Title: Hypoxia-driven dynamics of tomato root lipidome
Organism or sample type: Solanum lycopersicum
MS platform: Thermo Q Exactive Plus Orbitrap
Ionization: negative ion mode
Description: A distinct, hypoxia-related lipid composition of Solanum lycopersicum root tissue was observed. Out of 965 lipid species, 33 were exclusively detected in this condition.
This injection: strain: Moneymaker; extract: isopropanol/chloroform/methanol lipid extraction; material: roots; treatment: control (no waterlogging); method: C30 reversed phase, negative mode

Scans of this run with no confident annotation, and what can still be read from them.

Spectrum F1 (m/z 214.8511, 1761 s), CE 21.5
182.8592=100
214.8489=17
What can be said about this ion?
Likely inorganic or metal-containing ion. A better scan would help confirm this. The spectrum may be mixed.

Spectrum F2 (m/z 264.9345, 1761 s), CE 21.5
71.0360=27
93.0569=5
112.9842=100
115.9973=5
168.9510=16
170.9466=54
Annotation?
Likely inorganic or metal-containing ion.

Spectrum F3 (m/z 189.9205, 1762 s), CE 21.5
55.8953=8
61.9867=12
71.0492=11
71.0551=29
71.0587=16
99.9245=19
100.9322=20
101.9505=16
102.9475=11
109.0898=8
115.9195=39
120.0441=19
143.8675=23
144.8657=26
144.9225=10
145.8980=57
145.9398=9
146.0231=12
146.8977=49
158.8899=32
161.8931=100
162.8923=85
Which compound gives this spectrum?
Likely inorganic or metal-containing ion.
